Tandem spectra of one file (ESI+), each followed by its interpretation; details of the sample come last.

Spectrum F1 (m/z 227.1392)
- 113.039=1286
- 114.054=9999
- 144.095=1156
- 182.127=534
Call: Likely formula C11H18N2O3 ([M+H]+, ion C11H19N2O3+). This scan alone may not settle the call. Observed at 91 s.
Ranked candidates for C11H18N2O3 [M+H]+: cyclo(L-Leu-L-4-Hyp), CC(C)CC1NC(=O)C2CC(O)CN2C1=O: 11%; CCC(C)C1NC(=O)C2CC(O)CN2C1=O: 5%; other: 84%
Annotated peaks: 113.039: C9H5+; 114.054: C5H8NO2+

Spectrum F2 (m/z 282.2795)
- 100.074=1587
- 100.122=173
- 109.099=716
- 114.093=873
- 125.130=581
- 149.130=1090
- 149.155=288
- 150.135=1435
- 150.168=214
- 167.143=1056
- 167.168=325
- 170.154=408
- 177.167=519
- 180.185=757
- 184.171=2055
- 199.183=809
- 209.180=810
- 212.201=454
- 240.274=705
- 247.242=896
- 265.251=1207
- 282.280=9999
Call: Likely formula C18H35NO ([M+H]+, ion C18H36NO+). Observed at 314 s.

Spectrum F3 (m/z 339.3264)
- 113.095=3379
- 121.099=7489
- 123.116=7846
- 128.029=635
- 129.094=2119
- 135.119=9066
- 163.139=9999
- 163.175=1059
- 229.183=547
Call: Ion formula probably C22H43O2+. Much of the strong signal is not assigned to this ion. Observed at 330 s.

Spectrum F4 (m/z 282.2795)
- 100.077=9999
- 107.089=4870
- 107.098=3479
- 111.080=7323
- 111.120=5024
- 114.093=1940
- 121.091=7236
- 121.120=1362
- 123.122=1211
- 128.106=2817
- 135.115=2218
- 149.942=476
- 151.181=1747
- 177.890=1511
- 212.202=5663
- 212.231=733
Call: Ion formula probably C18H36NO+. Much of the strong signal is not assigned to this ion. Observed at 317 s.

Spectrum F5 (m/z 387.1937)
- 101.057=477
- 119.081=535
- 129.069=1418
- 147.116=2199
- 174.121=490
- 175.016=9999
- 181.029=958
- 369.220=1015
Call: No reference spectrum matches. Formula: undetermined. By mass alone: 147.116 C11H15+, 129.069 C10H9+, 119.081 C4H11N2O2+. Observed at 219 s.

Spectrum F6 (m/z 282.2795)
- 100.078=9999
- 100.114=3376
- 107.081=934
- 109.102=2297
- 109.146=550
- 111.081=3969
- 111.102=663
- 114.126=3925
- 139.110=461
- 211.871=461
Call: The ion is C18H36NO+. This scan alone may not settle the call. Much of the strong signal is not assigned to this ion. Observed at 313 s.

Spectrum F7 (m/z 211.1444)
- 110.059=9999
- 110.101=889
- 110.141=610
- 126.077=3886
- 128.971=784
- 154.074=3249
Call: Likely formula C11H18N2O2 ([M+H]+, ion C11H19N2O2+). Observed at 106 s.
Annotated peaks: 110.059: C6H8NO+; 154.074: C7H10N2O2+•

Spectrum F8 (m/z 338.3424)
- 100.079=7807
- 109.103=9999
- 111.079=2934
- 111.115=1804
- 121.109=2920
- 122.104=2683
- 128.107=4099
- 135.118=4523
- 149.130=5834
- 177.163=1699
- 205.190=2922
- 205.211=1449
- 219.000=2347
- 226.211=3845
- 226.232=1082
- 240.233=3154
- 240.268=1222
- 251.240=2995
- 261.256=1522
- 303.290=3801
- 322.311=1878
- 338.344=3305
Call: Likely formula C22H43NO ([M+H]+, ion C22H44NO+). Much of the strong signal is not assigned to this ion. Observed at 369 s.

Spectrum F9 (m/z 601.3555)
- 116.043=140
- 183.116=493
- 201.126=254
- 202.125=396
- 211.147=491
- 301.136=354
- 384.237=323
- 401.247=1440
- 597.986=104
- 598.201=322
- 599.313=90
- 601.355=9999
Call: Likely deferrioxamine E, O=C1CCC(O)=NCCCCCN(O)C(=O)CCC(O)=NCCCCCN(O)C(=O)CCC(O)=NCCCCCN1O (C27H48N6O9, [M+H]+). Likely class: Macrolactams. Observed at 118 s.
Ranked candidates for C27H48N6O9 [M+H]+: deferrioxamine E, O=C1CCC(O)=NCCCCCN(O)C(=O)CCC(O)=NCCCCCN(O)C(=O)CCC(O)=NCCCCCN1O: 87%; other: 13%
Annotated peaks: 183.116: C14H15+; 201.126: C14H17O+; 211.147: C16H19+; 301.136: C8H21N4O8+; 384.237: C20H34NO6+; 401.247: C16H37N2O9+; 601.355: precursor

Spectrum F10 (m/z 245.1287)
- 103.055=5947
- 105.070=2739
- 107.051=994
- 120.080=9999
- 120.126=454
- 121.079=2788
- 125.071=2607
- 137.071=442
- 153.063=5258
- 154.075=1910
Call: [M+H]+ of C14H16N2O2; a weak lead is cyclo(L-Phe-D-Pro), O=C1NC(Cc2ccccc2)C(=O)N2CCCC12 or something close to it. Likely class: Carboxylic acids and derivatives. This scan alone may not settle the call. Observed at 122 s.
Ranked candidates for C14H16N2O2 [M+H]+: cyclo(L-Phe-D-Pro), O=C1NC(Cc2ccccc2)C(=O)N2CCCC12: 67%; other: 33%
Annotated peaks: 103.055: C8H7+; 105.070: C8H9+; 120.080: C8H10N+; 125.071: C6H9N2O+; 137.071: C7H9N2O+

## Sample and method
Organism or sample type: Salinispora oceanensis
Acquired on: 6520 Quadrupole Time-of-Flight LC/MS
Extract: ethyl acetate
Setting: isolation site: Madeira Islands
Strain: CNY_703
Time: day 12
Medium: A1 medium
Study: Salinispora chemotyping project
